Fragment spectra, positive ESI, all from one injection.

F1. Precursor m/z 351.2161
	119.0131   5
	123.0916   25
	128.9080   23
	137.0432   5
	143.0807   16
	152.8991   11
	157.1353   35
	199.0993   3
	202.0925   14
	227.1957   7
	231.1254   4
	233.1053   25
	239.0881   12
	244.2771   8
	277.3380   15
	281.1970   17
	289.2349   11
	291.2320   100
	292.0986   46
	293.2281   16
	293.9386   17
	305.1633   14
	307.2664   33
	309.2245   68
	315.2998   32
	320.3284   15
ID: Small ions: 143.0807 C6H11N2O2+, 123.0916 C7H11N2+. Retention time: 20.9 min.

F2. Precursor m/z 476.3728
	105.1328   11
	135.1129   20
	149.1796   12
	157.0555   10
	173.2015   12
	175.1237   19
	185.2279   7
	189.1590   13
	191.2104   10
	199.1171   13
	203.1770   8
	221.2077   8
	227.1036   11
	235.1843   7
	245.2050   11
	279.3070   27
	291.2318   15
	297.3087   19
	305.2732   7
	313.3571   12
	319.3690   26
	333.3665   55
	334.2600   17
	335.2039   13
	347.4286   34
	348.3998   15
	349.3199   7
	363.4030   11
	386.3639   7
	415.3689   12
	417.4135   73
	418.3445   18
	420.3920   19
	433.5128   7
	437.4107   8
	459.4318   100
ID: Small ions: 173.2015 C10H25N2+, 135.1129 C5H15N2O2+. Retention time: 20.7 min.

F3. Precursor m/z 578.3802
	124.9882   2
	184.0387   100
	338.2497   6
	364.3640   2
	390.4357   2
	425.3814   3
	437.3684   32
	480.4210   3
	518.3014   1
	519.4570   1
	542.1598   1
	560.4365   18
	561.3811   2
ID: Best ion formula, uncertain: C29H57NO8P+. Likely class: Glycerophospholipids. Estimated probability 0.77. Retention time: 20.8 min.
Fragment ions: 184.0387 = C11H6NO2+

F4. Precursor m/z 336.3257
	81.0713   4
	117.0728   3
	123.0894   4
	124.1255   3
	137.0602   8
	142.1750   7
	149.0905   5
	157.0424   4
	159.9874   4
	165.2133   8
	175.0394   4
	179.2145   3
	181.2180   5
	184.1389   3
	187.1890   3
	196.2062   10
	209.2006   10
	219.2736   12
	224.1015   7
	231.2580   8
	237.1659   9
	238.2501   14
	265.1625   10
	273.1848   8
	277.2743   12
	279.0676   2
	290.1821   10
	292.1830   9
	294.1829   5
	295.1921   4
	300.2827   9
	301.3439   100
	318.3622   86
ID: The ion is C22H42NO+. A better scan would help confirm this. Some main peaks are unassigned, so the spectrum may be mixed. Retention time: 20.8 min.

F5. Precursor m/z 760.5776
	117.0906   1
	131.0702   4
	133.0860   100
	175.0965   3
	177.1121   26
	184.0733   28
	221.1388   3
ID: [M+NH4]+ of C38H78O13; a weak lead is CCCCCCCCCCCCCCOCCOCCOCCOCCOCCOCCOCCOCCOCCOCCOCCOCCO or something close to it. Likely class: Organooxygen compounds. Estimated probability 0.58. Retention time: 20.7 min.
Fragment ions: 131.0702 = C6H11O3+; 133.0860 = C6H13O3+; 177.1121 = C8H17O4+; 184.0733 = C9H12O4+•
Ranked candidates for C38H78O13 [M+NH4]+: CCCCCCCCCCCCCCOCCOCCOCCOCCOCCOCCOCCOCCOCCOCCOCCOCCO 58%; something else 42%

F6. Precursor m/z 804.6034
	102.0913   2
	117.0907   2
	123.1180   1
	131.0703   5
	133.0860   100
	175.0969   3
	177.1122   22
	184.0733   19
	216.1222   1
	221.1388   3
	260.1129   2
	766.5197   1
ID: [M+NH4]+ of C40H82O14; a weak lead is CCCCCCCCCCCCCCOCCOCCOCCOCCOCCOCCOCCOCCOCCOCCOCCOCCOCCO or something close to it. Likely class: Organooxygen compounds. Estimated probability 0.50. Retention time: 20.5 min.
Fragment ions: 131.0703 = C6H11O3+; 133.0860 = C6H13O3+; 177.1122 = C8H17O4+; 184.0733 = C9H12O4+•
Ranked candidates for C40H82O14 [M+NH4]+: CCCCCCCCCCCCCCOCCOCCOCCOCCOCCOCCOCCOCCOCCOCCOCCOCCOCCO 50%; something else 50%

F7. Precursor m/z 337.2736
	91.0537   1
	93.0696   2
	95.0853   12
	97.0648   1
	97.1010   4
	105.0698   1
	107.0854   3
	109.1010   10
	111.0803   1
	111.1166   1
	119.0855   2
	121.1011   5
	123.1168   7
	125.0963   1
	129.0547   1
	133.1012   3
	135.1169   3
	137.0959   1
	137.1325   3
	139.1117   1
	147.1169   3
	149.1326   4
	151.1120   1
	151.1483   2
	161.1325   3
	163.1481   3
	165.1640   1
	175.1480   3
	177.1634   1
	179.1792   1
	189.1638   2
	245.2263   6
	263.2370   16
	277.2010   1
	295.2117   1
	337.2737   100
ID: Likely the lipid MG 18:2 (C21H38O4, [M+H-H2O]+). Estimated probability 0.72. Retention time: 21.8 min.
Fragment ions: 91.0537 = C7H7+; 93.0696 = C7H9+; 95.0853 = C7H11+; 97.0648 = C6H9O+; 97.1010 = C7H13+; 105.0698 = C8H9+; 107.0854 = C8H11+; 109.1010 = C8H13+; 111.0803 = C7H11O+; 111.1166 = C8H15+; 119.0855 = C9H11+; 121.1011 = C9H13+; 123.1168 = C9H15+; 125.0963 = C8H13O+; 129.0547 = C6H9O3+; 133.1012 = C10H13+; 135.1169 = C10H15+; 137.0959 = C9H13O+; 137.1325 = C10H17+; 139.1117 = C9H15O+; 147.1169 = C11H15+; 149.1326 = C11H17+; 151.1120 = C10H15O+; 151.1483 = C11H19+; 161.1325 = C12H17+; 163.1481 = C12H19+; 165.1640 = C12H21+; 175.1480 = C13H19+; 177.1634 = C13H21+; 179.1792 = C13H23+; 189.1638 = C14H21+; 245.2263 = C18H29+ (C3H8O3 lost); 263.2370 = C18H31O+ (C3H6O2 lost); 337.2737 = precursor

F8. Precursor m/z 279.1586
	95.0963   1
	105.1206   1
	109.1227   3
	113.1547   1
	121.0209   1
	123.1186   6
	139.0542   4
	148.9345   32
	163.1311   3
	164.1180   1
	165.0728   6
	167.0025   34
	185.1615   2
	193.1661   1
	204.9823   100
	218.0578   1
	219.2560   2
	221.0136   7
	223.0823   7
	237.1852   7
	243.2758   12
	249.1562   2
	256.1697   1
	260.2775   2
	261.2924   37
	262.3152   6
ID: The ion is C16H23O4+. A better scan would help confirm this. Some main peaks are unassigned, so the spectrum may be mixed. Retention time: 20.0 min.

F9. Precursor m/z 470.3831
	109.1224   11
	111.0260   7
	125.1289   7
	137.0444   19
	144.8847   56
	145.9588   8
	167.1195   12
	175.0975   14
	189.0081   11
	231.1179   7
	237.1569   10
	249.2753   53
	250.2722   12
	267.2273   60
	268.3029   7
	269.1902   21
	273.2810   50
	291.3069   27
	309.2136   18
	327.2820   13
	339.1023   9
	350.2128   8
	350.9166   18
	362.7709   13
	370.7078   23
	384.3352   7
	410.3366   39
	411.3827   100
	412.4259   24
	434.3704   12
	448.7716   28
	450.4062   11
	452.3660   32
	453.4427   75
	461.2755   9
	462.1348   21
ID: Best ion formula, uncertain: C27H52NO5+. Retention time: 21.3 min.

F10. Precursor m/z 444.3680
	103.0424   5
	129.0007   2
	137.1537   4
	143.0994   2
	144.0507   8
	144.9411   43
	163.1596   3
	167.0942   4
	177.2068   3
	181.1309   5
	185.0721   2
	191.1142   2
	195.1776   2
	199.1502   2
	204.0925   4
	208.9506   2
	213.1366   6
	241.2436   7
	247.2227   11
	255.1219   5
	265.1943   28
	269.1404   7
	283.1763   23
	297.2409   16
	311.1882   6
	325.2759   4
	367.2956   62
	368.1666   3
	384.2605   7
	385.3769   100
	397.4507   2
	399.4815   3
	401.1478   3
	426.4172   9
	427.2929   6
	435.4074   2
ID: Best ion formula, uncertain: C25H50NO5+. A better scan would help confirm this. Some main peaks are unassigned, so the spectrum may be mixed. Retention time: 20.4 min.

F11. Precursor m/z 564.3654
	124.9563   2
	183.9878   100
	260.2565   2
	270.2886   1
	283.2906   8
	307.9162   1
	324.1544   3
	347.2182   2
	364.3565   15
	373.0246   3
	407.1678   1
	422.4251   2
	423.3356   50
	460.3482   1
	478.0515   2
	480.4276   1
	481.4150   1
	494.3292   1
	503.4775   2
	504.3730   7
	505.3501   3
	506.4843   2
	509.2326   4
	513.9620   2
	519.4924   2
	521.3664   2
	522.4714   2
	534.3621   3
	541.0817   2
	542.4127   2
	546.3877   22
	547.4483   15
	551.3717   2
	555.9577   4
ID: Best ion formula, uncertain: C28H55NO8P+. A better scan would help confirm this. Retention time: 21.2 min.

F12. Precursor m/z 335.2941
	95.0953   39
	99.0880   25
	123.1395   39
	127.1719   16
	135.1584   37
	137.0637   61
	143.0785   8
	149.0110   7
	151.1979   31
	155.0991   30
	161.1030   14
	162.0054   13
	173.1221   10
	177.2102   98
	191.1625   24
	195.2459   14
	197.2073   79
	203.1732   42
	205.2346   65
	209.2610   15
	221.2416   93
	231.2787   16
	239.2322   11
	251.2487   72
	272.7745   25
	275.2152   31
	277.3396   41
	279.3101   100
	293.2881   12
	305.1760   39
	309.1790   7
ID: The ion is C22H39O2+. A better scan would help confirm this. Some main peaks are unassigned, so the spectrum may be mixed. Retention time: 21.2 min.

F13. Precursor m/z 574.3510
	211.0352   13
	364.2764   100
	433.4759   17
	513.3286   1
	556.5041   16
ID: Best ion formula, uncertain: C29H53NO8P+. A better scan would help confirm this. Estimated probability 0.55. Retention time: 21.1 min.

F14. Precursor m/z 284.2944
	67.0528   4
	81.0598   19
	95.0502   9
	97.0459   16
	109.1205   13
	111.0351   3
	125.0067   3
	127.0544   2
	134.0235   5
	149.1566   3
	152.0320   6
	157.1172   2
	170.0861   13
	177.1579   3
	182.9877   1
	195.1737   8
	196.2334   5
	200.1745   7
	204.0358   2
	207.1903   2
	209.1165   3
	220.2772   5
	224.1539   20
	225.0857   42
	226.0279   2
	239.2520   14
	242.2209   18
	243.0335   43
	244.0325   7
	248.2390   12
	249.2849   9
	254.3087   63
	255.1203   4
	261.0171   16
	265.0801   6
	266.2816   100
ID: Best ion formula, uncertain: C18H38NO+. May be an in-source fragment. Some main peaks are unassigned, so the spectrum may be mixed. Retention time: 21.9 min.

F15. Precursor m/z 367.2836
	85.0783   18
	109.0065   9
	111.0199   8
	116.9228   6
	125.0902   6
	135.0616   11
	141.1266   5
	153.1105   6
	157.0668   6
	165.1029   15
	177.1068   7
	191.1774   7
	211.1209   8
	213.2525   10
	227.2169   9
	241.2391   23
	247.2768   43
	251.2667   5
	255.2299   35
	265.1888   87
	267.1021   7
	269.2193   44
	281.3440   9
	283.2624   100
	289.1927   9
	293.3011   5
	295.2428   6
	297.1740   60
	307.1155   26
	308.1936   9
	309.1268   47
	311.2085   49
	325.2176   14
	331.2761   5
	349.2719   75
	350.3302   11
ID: The ion is C22H39O4+. Some main peaks are unassigned, so the spectrum may be mixed. Retention time: 20.6 min.

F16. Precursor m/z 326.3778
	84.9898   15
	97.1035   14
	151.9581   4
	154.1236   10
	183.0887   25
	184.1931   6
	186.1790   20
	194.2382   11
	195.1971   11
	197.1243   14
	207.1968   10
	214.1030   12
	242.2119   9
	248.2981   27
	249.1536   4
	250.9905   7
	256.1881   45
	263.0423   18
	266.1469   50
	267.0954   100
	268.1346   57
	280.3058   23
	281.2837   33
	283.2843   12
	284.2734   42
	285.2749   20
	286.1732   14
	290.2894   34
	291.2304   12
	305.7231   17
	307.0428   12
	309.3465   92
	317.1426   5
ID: Best ion formula, uncertain: C22H48N+. Some main peaks are unassigned, so the spectrum may be mixed. Retention time: 21.1 min.

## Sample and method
Sample origin: Papio anubis
MS platform: LTQ Orbitrap Velos (Thermo Scientific)
Preparation in this study: Lipid extraction from fetal left ventricle tissue; nanoACQUITY UPLC HSS T3 reverse-phase column, positive ESI, LTQ Orbitrap Velos, m/z 200-2000.
Material: fetal cardiac tissue
Title: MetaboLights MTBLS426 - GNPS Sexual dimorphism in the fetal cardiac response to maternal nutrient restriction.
Keywords: Papio anubis
Repository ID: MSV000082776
